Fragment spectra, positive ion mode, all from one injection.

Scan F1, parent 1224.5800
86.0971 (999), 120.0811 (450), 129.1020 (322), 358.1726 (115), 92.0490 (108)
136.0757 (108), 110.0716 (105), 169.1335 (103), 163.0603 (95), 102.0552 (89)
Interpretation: Small ions: 110.0716 C5H8N3+, 102.0552 C4H8NO2+, 92.0490 C6H6N+, 86.0971 C5H12N+. Often a marker: 86.0971 (leucine or isoleucine immonium); isomers are possible. Formula: undetermined. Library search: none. RT 481 s.

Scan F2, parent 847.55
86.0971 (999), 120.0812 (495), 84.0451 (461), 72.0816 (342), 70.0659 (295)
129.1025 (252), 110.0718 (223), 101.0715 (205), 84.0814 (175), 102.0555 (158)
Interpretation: Small ions: 101.0715 C4H9N2O+, 86.0971 C5H12N+, 84.0451 C4H6NO+, 72.0816 C4H10N+, 70.0659 C4H8N+. Often a marker: 86.0971 (leucine or isoleucine immonium), 84.0451 (glutamate or glutamine fragment), 70.0659 (proline immonium); isomers are possible. Formula: undetermined. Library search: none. RT 477 s.

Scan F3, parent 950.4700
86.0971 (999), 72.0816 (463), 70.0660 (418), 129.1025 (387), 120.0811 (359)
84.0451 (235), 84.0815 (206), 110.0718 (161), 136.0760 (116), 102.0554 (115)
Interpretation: Small ions: 86.0971 C5H12N+, 84.0815 C5H10N+, 84.0451 C4H6NO+, 72.0816 C4H10N+, 70.0660 C4H8N+. Often a marker: 86.0971 (leucine or isoleucine immonium), 84.0815 (lysine or pipecolate immonium), 84.0451 (glutamate or glutamine fragment); isomers are possible. Formula: undetermined. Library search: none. RT 488 s.

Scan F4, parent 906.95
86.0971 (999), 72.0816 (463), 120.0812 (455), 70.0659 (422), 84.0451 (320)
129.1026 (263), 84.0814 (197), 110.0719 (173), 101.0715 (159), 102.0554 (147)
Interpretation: Small ions: 86.0971 C5H12N+, 84.0814 C5H10N+, 84.0451 C4H6NO+, 72.0816 C4H10N+, 70.0659 C4H8N+. Often a marker: 86.0971 (leucine or isoleucine immonium), 84.0814 (lysine or pipecolate immonium), 84.0451 (glutamate or glutamine fragment); isomers are possible. Formula: undetermined. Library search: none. RT 480 s.

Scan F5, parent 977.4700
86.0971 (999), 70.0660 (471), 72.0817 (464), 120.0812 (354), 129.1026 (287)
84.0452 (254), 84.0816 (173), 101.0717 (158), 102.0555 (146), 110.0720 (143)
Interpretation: Small ions: 86.0971 C5H12N+, 84.0816 C5H10N+, 84.0452 C4H6NO+, 72.0817 C4H10N+, 70.0660 C4H8N+. Often a marker: 86.0971 (leucine or isoleucine immonium), 84.0816 (lysine or pipecolate immonium), 84.0452 (glutamate or glutamine fragment); isomers are possible. Formula: undetermined. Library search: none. RT 482 s.

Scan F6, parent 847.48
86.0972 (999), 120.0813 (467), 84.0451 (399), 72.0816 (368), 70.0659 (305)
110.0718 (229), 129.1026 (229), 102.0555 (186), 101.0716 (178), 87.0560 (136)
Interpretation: Small ions: 102.0555 C4H8NO2+, 86.0972 C5H12N+, 84.0451 C4H6NO+, 72.0816 C4H10N+, 70.0659 C4H8N+. Often a marker: 86.0972 (leucine or isoleucine immonium), 84.0451 (glutamate or glutamine fragment), 70.0659 (proline immonium); isomers are possible. Formula: undetermined. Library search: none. RT 478 s.

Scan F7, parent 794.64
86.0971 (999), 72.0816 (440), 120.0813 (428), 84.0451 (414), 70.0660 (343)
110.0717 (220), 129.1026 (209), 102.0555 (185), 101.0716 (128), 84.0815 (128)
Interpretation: Small ions: 110.0717 C5H8N3+, 86.0971 C5H12N+, 84.0451 C4H6NO+, 72.0816 C4H10N+, 70.0660 C4H8N+. Often a marker: 110.0717 (histidine immonium), 86.0971 (leucine or isoleucine immonium), 84.0451 (glutamate or glutamine fragment); isomers are possible. Formula: undetermined. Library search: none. RT 477 s.

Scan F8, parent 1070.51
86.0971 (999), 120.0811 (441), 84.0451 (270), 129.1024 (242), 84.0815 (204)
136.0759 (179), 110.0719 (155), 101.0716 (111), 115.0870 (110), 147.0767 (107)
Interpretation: Small ions: 136.0759 C8H10NO+, 101.0716 C4H9N2O+, 86.0971 C5H12N+, 84.0815 C5H10N+, 84.0451 C4H6NO+. Often a marker: 136.0759 (tyrosine immonium), 86.0971 (leucine or isoleucine immonium), 84.0815 (lysine or pipecolate immonium); isomers are possible. Formula: undetermined. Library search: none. RT 486 s.

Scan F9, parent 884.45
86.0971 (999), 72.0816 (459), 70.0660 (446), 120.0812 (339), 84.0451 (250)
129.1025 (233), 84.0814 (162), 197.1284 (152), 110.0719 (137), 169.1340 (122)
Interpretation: Small ions: 86.0971 C5H12N+, 84.0814 C5H10N+, 84.0451 C4H6NO+, 72.0816 C4H10N+, 70.0660 C4H8N+. Often a marker: 86.0971 (leucine or isoleucine immonium), 84.0814 (lysine or pipecolate immonium), 84.0451 (glutamate or glutamine fragment); isomers are possible. Formula: undetermined. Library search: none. RT 486 s.

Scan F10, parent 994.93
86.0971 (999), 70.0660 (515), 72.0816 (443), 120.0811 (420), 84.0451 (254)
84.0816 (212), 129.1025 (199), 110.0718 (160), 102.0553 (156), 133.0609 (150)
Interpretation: Small ions: 86.0971 C5H12N+, 84.0816 C5H10N+, 84.0451 C4H6NO+, 72.0816 C4H10N+, 70.0660 C4H8N+. Often a marker: 86.0971 (leucine or isoleucine immonium), 84.0816 (lysine or pipecolate immonium), 84.0451 (glutamate or glutamine fragment); isomers are possible. Formula: undetermined. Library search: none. RT 483 s.

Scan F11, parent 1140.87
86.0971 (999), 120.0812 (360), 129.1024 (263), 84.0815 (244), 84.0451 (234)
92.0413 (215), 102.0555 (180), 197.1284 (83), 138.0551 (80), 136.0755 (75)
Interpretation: Small ions: 138.0551 C7H8NO2+, 102.0555 C4H8NO2+, 86.0971 C5H12N+, 84.0815 C5H10N+, 84.0451 C4H6NO+. Often a marker: 86.0971 (leucine or isoleucine immonium), 84.0815 (lysine or pipecolate immonium), 84.0451 (glutamate or glutamine fragment); isomers are possible. Formula: undetermined. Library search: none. RT 480 s.

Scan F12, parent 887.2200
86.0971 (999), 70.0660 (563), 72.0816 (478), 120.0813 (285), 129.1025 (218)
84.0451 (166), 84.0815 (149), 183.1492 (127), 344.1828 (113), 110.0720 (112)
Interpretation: Small ions: 86.0971 C5H12N+, 84.0815 C5H10N+, 84.0451 C4H6NO+, 72.0816 C4H10N+, 70.0660 C4H8N+. Often a marker: 86.0971 (leucine or isoleucine immonium), 84.0451 (glutamate or glutamine fragment), 70.0660 (proline immonium); isomers are possible. Formula: undetermined. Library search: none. RT 478 s.

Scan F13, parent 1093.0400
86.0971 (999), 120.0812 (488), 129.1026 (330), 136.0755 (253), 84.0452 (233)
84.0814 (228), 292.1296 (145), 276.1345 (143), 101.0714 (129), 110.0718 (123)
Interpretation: Small ions: 101.0714 C4H9N2O+, 86.0971 C5H12N+, 84.0814 C5H10N+, 84.0452 C4H6NO+. Often a marker: 86.0971 (leucine or isoleucine immonium), 84.0814 (lysine or pipecolate immonium), 84.0452 (glutamate or glutamine fragment); isomers are possible. Formula: undetermined. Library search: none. RT 487 s.

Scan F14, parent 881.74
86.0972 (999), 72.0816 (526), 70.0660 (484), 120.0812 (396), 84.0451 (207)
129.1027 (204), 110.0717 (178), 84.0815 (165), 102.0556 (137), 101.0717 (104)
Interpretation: Small ions: 110.0717 C5H8N3+, 86.0972 C5H12N+, 84.0451 C4H6NO+, 72.0816 C4H10N+, 70.0660 C4H8N+. Often a marker: 110.0717 (histidine immonium), 86.0972 (leucine or isoleucine immonium), 84.0451 (glutamate or glutamine fragment); isomers are possible. Formula: undetermined. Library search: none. RT 481 s.

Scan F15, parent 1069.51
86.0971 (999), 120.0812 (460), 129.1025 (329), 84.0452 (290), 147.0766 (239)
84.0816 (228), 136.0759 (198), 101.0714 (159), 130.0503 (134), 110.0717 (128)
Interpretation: Small ions: 147.0766 C5H11N2O3+, 136.0759 C8H10NO+, 86.0971 C5H12N+, 84.0816 C5H10N+, 84.0452 C4H6NO+. Often a marker: 136.0759 (tyrosine immonium), 86.0971 (leucine or isoleucine immonium), 84.0816 (lysine or pipecolate immonium); isomers are possible. Formula: undetermined. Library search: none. RT 481 s.

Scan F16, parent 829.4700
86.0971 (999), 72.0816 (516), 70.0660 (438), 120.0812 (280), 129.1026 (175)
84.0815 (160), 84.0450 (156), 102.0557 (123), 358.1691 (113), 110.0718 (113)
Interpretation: Small ions: 86.0971 C5H12N+, 84.0815 C5H10N+, 84.0450 C4H6NO+, 72.0816 C4H10N+, 70.0660 C4H8N+. Often a marker: 86.0971 (leucine or isoleucine immonium), 84.0815 (lysine or pipecolate immonium), 84.0450 (glutamate or glutamine fragment); isomers are possible. Formula: undetermined. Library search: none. RT 480 s.

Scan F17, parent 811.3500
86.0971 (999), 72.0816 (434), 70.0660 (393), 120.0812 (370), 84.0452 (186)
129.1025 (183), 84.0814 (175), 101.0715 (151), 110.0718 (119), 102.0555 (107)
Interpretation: Small ions: 86.0971 C5H12N+, 84.0814 C5H10N+, 84.0452 C4H6NO+, 72.0816 C4H10N+, 70.0660 C4H8N+. Often a marker: 86.0971 (leucine or isoleucine immonium), 84.0814 (lysine or pipecolate immonium), 84.0452 (glutamate or glutamine fragment); isomers are possible. Formula: undetermined. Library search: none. RT 479 s.

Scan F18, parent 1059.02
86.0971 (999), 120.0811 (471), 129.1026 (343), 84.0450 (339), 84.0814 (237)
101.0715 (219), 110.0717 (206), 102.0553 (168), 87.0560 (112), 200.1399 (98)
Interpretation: Small ions: 110.0717 C5H8N3+, 101.0715 C4H9N2O+, 86.0971 C5H12N+, 84.0814 C5H10N+, 84.0450 C4H6NO+. Often a marker: 110.0717 (histidine immonium), 86.0971 (leucine or isoleucine immonium), 84.0814 (lysine or pipecolate immonium); isomers are possible. Formula: undetermined. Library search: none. RT 476 s.

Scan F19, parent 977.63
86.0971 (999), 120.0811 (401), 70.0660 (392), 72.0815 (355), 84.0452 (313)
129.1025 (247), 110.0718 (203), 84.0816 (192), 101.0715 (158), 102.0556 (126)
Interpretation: Small ions: 86.0971 C5H12N+, 84.0816 C5H10N+, 84.0452 C4H6NO+, 72.0815 C4H10N+, 70.0660 C4H8N+. Often a marker: 86.0971 (leucine or isoleucine immonium), 84.0816 (lysine or pipecolate immonium), 84.0452 (glutamate or glutamine fragment); isomers are possible. Formula: undetermined. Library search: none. RT 478 s.

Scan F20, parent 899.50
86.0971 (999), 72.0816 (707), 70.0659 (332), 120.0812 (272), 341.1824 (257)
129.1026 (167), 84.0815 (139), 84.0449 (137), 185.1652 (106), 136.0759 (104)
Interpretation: Small ions: 86.0971 C5H12N+, 84.0815 C5H10N+, 84.0449 C4H6NO+, 72.0816 C4H10N+, 70.0659 C4H8N+. Often a marker: 86.0971 (leucine or isoleucine immonium), 70.0659 (proline immonium); isomers are possible. Formula: undetermined. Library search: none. RT 484 s.

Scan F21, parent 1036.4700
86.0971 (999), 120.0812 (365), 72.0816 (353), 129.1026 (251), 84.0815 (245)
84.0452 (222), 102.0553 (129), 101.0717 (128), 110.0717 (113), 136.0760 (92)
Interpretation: Small ions: 102.0553 C4H8NO2+, 86.0971 C5H12N+, 84.0815 C5H10N+, 84.0452 C4H6NO+, 72.0816 C4H10N+. Often a marker: 86.0971 (leucine or isoleucine immonium), 84.0815 (lysine or pipecolate immonium), 84.0452 (glutamate or glutamine fragment); isomers are possible. Formula: undetermined. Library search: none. RT 488 s.

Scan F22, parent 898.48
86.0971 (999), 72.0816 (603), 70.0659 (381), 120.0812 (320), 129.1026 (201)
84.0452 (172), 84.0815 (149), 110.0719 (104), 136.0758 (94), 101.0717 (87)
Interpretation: Small ions: 86.0971 C5H12N+, 84.0815 C5H10N+, 84.0452 C4H6NO+, 72.0816 C4H10N+, 70.0659 C4H8N+. Often a marker: 86.0971 (leucine or isoleucine immonium), 84.0452 (glutamate or glutamine fragment), 70.0659 (proline immonium); isomers are possible. Formula: undetermined. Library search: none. RT 487 s.

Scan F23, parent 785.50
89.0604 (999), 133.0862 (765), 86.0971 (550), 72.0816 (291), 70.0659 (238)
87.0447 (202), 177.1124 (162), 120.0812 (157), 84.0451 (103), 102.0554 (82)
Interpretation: Small ions: 133.0862 C6H13O3+, 89.0604 C4H9O2+, 86.0971 C5H12N+, 72.0816 C4H10N+, 70.0659 C4H8N+. Often a marker: 133.0862 (polyethylene glycol unit), 89.0604 (polyethylene glycol unit), 86.0971 (leucine or isoleucine immonium); isomers are possible. Formula: undetermined. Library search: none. RT 483 s.

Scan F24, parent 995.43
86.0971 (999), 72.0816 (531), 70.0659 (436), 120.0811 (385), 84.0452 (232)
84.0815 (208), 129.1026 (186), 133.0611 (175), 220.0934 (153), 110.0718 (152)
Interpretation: Small ions: 86.0971 C5H12N+, 84.0815 C5H10N+, 84.0452 C4H6NO+, 72.0816 C4H10N+, 70.0659 C4H8N+. Often a marker: 86.0971 (leucine or isoleucine immonium), 84.0815 (lysine or pipecolate immonium), 84.0452 (glutamate or glutamine fragment); isomers are possible. Formula: undetermined. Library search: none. RT 482 s.

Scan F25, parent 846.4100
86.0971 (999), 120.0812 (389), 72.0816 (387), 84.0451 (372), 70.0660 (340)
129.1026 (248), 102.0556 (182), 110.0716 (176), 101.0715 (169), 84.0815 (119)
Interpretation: Small ions: 102.0556 C4H8NO2+, 86.0971 C5H12N+, 84.0451 C4H6NO+, 72.0816 C4H10N+, 70.0660 C4H8N+. Often a marker: 86.0971 (leucine or isoleucine immonium), 84.0451 (glutamate or glutamine fragment), 70.0660 (proline immonium); isomers are possible. Formula: undetermined. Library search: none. RT 478 s.

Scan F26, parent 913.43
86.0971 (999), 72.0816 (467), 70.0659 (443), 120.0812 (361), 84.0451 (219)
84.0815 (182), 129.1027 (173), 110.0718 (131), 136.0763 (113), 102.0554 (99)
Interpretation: Small ions: 86.0971 C5H12N+, 84.0815 C5H10N+, 84.0451 C4H6NO+, 72.0816 C4H10N+, 70.0659 C4H8N+. Often a marker: 86.0971 (leucine or isoleucine immonium), 84.0815 (lysine or pipecolate immonium), 84.0451 (glutamate or glutamine fragment); isomers are possible. Formula: undetermined. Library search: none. RT 486 s.

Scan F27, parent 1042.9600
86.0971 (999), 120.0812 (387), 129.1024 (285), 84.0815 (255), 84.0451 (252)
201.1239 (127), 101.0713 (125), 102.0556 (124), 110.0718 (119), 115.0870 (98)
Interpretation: Small ions: 102.0556 C4H8NO2+, 101.0713 C4H9N2O+, 86.0971 C5H12N+, 84.0815 C5H10N+, 84.0451 C4H6NO+. Often a marker: 86.0971 (leucine or isoleucine immonium), 84.0815 (lysine or pipecolate immonium), 84.0451 (glutamate or glutamine fragment); isomers are possible. Formula: undetermined. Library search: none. RT 480 s.

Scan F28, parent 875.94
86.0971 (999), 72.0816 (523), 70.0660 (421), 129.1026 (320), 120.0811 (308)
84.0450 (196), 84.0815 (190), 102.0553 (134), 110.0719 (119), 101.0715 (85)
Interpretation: Small ions: 86.0971 C5H12N+, 84.0815 C5H10N+, 84.0450 C4H6NO+, 72.0816 C4H10N+, 70.0660 C4H8N+. Often a marker: 86.0971 (leucine or isoleucine immonium), 84.0815 (lysine or pipecolate immonium), 84.0450 (glutamate or glutamine fragment); isomers are possible. Formula: undetermined. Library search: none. RT 479 s.

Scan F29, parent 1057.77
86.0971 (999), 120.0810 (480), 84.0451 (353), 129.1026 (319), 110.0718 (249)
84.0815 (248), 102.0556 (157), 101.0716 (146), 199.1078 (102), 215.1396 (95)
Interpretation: Small ions: 110.0718 C5H8N3+, 102.0556 C4H8NO2+, 86.0971 C5H12N+, 84.0815 C5H10N+, 84.0451 C4H6NO+. Often a marker: 110.0718 (histidine immonium), 86.0971 (leucine or isoleucine immonium), 84.0815 (lysine or pipecolate immonium); isomers are possible. Formula: undetermined. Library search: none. RT 476 s.

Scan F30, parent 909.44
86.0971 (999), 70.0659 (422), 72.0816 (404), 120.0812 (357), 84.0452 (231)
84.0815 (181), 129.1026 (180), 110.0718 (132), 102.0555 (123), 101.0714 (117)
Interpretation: Small ions: 86.0971 C5H12N+, 84.0815 C5H10N+, 84.0452 C4H6NO+, 72.0816 C4H10N+, 70.0659 C4H8N+. Often a marker: 86.0971 (leucine or isoleucine immonium), 84.0815 (lysine or pipecolate immonium), 84.0452 (glutamate or glutamine fragment); isomers are possible. Formula: undetermined. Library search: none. RT 485 s.

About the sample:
Sample origin: Nostoc punctiforme
Mass spectrometer: Q Exactive
Preparation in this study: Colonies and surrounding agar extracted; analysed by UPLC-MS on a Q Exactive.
Genotype: pks2 knockout
Strain: ATCC 29133 (PCC 73102)
Project: Nostoc punctiforme ATCC 29133
